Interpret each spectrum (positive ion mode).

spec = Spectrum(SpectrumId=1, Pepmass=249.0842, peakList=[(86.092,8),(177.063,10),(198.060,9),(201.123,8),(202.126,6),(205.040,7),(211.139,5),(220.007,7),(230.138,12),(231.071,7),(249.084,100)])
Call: The ion is C10H14N2NaO4+. This ion alone may not settle the call. It comes off at 1.1 min.

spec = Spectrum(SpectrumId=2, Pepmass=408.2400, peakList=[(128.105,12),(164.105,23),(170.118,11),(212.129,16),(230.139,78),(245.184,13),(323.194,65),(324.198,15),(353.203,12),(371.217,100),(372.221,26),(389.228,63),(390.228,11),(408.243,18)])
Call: Losses from the precursor: H2O to 390.228. By mass alone: 170.118 C9H16NO2+. It comes off at 2.4 min.

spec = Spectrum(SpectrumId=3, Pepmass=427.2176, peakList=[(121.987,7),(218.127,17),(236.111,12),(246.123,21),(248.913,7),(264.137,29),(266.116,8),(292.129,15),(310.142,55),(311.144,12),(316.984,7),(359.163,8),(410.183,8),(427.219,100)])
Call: No confident match or formula. It comes off at 2.1 min.

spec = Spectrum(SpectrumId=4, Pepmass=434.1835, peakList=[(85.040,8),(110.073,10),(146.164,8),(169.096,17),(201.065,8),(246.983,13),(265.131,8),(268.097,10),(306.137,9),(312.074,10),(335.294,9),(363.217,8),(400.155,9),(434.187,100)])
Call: Tentatively Acetophenazine, CC(=O)c1ccc2c(c1)N(CCCN1CCN(CCO)CC1)c1ccccc1S2 or a related isomer (C23H29N3O2S, [M+Na]+). This scan alone may not settle the call. Confidence 0.55. It comes off at 0.9 min.
Candidates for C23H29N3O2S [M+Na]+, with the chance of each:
Acetophenazine, CC(=O)c1ccc2c(c1)N(CCCN1CCN(CCO)CC1)c1ccccc1S2, p=31%
not listed, p=69%
Peak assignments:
85.040 C3H5N2O+
146.164 C7H20N3+
169.096 C8H13N2O2+
312.074 C14H15N3NaO2S+
434.187 C23H29N3NaO2S+ precursor

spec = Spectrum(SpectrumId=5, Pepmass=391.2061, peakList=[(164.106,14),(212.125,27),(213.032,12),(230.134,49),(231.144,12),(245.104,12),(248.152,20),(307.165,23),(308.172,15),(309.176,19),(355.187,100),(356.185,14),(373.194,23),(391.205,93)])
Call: Ion C17H31N2O8+, likely [M+H]+ of C17H30N2O8; structure open. Class: Carboxylic acids and derivatives. This scan alone may not settle the call. Confidence 0.87. It comes off at 2.1 min.
Candidates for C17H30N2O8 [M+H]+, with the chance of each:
CC(C)CC(NCC(=O)C(O)C(O)C(O)CO)C(=O)N1CCCC1C(=O)O (in silico), p=16%
not listed, p=84%
Peak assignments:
164.106 C10H14NO+
212.125 C11H18NO3+
307.165 C16H23N2O4+ (CH8O4 lost)
355.187 C17H27N2O6+ (2 H2O lost)
373.194 C17H29N2O7+ (H2O lost)
391.205 C17H31N2O8+ precursor

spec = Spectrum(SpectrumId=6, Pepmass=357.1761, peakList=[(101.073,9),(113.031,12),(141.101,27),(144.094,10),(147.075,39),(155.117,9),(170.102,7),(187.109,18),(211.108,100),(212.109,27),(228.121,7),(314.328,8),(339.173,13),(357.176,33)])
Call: Ion C15H25N4O6+, likely [M+H]+ of C15H24N4O6; structure open. Class: Carboxylic acids and derivatives. This scan alone may not settle the call. Confidence 0.92. It comes off at 2.0 min.
Candidates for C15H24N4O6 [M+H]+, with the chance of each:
CC(C)CC1NC(=O)C(CC(=O)NC(CCC(N)=O)C(=O)O)NC1=O (in silico), p=11%
not listed, p=89%
Peak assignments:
141.101 C7H13N2O+
147.075 C5H11N2O3+
155.117 C8H15N2O+
211.108 C10H15N2O3+
228.121 C11H18NO4+
357.176 C15H25N4O6+ precursor

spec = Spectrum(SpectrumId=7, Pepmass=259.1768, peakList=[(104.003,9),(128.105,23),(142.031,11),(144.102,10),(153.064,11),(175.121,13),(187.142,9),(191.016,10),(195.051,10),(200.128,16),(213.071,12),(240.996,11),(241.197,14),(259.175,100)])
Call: Ion formula probably C11H23N4O3+. This scan alone may not settle the call. It comes off at 1.9 min.

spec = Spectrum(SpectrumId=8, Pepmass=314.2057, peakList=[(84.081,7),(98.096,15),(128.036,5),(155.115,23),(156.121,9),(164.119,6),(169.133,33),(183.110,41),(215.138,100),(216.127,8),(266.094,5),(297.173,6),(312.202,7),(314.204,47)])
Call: Ion C15H28N3O4+, likely [M+H]+ of C15H27N3O4; structure open. This scan alone may not settle the call. Confidence 0.75. It comes off at 2.7 min.
Peak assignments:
84.081 C5H10N+
98.096 C6H12N+
169.133 C9H17N2O+
183.110 C9H15N2O2+
215.138 C10H19N2O3+ (C5H9NO lost)
314.204 C15H28N3O4+ precursor

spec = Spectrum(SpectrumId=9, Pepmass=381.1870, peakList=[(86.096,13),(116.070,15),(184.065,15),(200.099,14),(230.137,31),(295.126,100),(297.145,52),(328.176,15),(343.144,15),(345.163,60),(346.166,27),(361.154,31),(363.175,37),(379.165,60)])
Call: Losses from the precursor: H2O to 363.175, 2 H2O to 345.163. By mass alone: 116.070 C5H10NO2+, 86.096 C5H12N+. It comes off at 0.7 min.

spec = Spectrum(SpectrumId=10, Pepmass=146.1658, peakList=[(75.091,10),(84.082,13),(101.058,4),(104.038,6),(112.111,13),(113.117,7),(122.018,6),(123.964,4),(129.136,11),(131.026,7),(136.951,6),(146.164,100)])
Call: Ion C7H20N3+, likely [M+H]+ of C7H19N3; structure open. It comes off at 1.5 min.

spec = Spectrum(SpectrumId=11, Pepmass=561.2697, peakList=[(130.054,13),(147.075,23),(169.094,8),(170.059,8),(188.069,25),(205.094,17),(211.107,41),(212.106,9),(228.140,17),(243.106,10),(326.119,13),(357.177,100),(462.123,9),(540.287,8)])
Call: By mass alone: 147.075 C5H11N2O3+. It comes off at 2.0 min.

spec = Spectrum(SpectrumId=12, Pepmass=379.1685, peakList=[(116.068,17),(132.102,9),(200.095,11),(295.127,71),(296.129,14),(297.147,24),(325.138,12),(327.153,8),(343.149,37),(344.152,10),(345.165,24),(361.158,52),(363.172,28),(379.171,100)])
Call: Losses from the precursor: H2O to 361.158. By mass alone: 132.102 C6H14NO2+. It comes off at 0.6 min.

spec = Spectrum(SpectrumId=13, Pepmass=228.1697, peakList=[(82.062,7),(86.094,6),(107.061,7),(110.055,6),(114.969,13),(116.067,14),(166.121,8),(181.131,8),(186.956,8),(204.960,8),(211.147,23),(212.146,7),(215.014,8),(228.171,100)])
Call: Ion formula probably C11H22N3O2+. It comes off at 1.0 min.

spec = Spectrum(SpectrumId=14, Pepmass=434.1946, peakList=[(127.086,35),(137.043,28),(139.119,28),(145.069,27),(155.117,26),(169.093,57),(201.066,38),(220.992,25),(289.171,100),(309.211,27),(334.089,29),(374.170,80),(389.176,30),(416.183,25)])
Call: Losses from the precursor: H2O to 416.183, C2H4O2 to 374.170. It comes off at 1.0 min.

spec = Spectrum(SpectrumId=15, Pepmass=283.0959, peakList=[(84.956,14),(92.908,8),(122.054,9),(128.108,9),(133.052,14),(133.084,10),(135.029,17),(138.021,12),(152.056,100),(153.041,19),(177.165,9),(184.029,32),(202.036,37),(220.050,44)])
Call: Ion formula probably C15H16NaO4+. This ion alone may not settle the call. Some main peaks are unassigned, so the spectrum may be mixed. It comes off at 0.8 min.

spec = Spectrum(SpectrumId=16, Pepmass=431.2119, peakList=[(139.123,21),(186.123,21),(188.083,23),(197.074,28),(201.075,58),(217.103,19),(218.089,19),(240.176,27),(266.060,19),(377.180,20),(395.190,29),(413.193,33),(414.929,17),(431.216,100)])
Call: Losses from the precursor: 2 H2O to 395.190, 3 H2O to 377.180. By mass alone: 139.123 C8H15N2+. It comes off at 1.1 min.

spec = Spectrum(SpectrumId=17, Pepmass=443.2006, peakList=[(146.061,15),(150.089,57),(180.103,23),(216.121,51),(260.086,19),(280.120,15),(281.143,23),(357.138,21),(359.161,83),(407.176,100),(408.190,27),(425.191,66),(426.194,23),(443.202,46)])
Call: Ion C20H31N2O9+, likely [M+H]+ of C20H30N2O9; structure open. This scan alone may not settle the call. Confidence 0.72. It comes off at 2.0 min.
Candidates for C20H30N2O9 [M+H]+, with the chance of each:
CC(C)C(NCC1(O)OCC(O)C(O)C1O)C(=O)NC(Cc1ccc(O)cc1)C(=O)O, p=12%
CC(C)C(NCC(=O)C(O)C(O)C(O)CO)C(=O)NC(Cc1ccc(O)cc1)C(=O)O (in silico), p=6%
not listed, p=82%
Peak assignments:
150.089 C9H12NO+
216.121 C10H18NO4+
407.176 C20H27N2O7+ (2 H2O lost)
425.191 C20H29N2O8+ (H2O lost)
443.202 C20H31N2O9+ precursor

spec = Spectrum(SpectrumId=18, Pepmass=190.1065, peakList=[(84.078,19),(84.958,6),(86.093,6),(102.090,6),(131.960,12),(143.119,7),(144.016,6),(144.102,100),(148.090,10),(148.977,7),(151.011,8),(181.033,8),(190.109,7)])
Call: The ion is C8H16NO4+. This scan alone may not settle the call. Confidence 0.98. It comes off at 0.7 min.
Peak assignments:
102.090 C5H12NO+ (C3H4O3 lost)
144.102 C7H14NO2+ (CH2O2 lost)

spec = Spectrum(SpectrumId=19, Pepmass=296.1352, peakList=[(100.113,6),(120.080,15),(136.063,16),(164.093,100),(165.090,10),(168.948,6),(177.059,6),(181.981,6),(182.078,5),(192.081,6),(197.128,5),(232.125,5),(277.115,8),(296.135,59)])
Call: Likely n6-ethyladenosine, CCNc1ncnc2c1ncn2C1OC(CO)C(O)C1O or a close isomer (C12H17N5O4, [M+H]+). Confidence 0.73. It comes off at 2.2 min.
Candidates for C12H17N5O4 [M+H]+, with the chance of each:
n6-ethyladenosine, CCNc1ncnc2c1ncn2C1OC(CO)C(O)C1O, p=32%
N6,N6-Dimethyladenosine, CN(C)c1ncnc2c1ncn2C1OC(CO)C(O)C1O, p=7%
not listed, p=61%
Peak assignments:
100.113 C6H14N+
120.080 C8H10N+
164.093 C7H10N5+
197.128 C10H17N2O2+ (C2HN3O2 lost)
296.135 C12H18N5O4+ precursor

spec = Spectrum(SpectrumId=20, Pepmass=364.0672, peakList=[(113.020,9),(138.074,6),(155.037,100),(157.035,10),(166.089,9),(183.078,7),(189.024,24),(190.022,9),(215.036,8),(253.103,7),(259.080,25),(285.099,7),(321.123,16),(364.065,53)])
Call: Likely CC1N=C(CCSCc2csc(N=C(N)N)n2)NS(=O)(=O)N1 (C10H17N7O2S3, [M+H]+). Class: Azoles. Confidence 0.71. It comes off at 2.4 min.
Candidates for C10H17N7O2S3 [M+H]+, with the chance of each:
CC1N=C(CCSCc2csc(N=C(N)N)n2)NS(=O)(=O)N1, p=71%
not listed, p=29%
Peak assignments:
155.037 C5H7N4S+ (*Cc1csc(N=C(N)N)n1)
166.089 C6H16NO2S+
189.024 C5H9N4S2+ (*SCc1csc(N=C(N)N)n1)
259.080 C8H15N6S2+
364.065 C10H18N7O2S3+ precursor

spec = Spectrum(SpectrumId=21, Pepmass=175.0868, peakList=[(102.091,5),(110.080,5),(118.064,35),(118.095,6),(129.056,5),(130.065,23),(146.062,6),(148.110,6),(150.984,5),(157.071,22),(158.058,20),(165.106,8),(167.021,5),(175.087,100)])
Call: Losses from the precursor: CH3NO to 130.065. By mass alone: 130.065 C9H8N+. Possible markers: 130.065 (indole methylene). It comes off at 1.9 min.

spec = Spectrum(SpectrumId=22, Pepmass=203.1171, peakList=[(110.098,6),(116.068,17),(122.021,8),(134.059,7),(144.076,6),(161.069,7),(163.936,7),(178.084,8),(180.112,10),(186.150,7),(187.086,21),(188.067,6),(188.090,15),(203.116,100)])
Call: Ion formula probably C12H15N2O+. It comes off at 2.6 min.

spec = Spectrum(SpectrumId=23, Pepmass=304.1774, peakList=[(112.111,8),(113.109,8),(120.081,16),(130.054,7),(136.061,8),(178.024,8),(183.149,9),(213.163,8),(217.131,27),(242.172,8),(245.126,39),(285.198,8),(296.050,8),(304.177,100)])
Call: By mass alone: 120.081 C8H10N+, 112.111 C7H14N+. Possible markers: 120.081 (phenylalanine immonium). It comes off at 2.1 min.

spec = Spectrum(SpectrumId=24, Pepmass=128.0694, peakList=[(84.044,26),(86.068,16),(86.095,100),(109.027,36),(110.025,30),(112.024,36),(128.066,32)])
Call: Ion formula probably C6H10NO2+. This scan alone may not settle the call. It comes off at 0.5 min.

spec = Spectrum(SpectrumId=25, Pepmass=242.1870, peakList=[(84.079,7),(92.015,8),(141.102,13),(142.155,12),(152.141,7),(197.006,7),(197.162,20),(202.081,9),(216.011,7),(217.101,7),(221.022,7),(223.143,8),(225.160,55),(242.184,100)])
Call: Ion formula probably C12H24N3O2+. This scan alone may not settle the call. It comes off at 1.9 min.

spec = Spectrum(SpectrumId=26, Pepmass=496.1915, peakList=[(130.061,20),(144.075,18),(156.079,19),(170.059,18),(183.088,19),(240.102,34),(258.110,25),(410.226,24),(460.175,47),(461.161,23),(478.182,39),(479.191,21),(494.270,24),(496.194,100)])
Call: Losses from the precursor: H2O to 478.182. By mass alone: 156.079 C11H10N+. It comes off at 2.2 min.

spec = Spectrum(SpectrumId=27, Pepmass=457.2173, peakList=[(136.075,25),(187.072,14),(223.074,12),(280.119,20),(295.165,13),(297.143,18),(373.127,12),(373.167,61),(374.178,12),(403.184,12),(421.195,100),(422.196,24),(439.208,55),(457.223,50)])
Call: Losses from the precursor: H2O to 439.208, 2 H2O to 421.195, 3 H2O to 403.184, C6H10O5 to 295.165. It comes off at 2.4 min.

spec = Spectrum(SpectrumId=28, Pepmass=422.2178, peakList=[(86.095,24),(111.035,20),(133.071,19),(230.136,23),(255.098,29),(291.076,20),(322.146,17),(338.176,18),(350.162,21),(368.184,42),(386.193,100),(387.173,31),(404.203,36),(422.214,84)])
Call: Ion formula probably C22H32NO7+. This scan alone may not settle the call. It comes off at 0.7 min.

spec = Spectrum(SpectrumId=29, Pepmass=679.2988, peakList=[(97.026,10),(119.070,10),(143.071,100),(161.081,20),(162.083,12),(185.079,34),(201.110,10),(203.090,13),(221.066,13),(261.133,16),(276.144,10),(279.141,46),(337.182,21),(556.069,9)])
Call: Ion C27H51O19+, likely [M+H]+ of C27H50O19; structure open. This scan alone may not settle the call. Confidence 0.73. It comes off at 2.3 min.
Peak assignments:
119.070 C5H11O3+
143.071 C7H11O3+
161.081 C7H13O4+
185.079 C9H13O4+
201.110 C10H17O4+
203.090 C9H15O5+
221.066 C8H13O7+
261.133 C12H21O6+
279.141 C12H23O7+
337.182 C15H29O8+

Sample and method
Organism: Homo sapiens
Instrument: maXis
Study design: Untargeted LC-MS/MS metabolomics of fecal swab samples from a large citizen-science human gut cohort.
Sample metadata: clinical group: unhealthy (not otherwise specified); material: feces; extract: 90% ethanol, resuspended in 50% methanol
Title: AmericanGut3K dataset
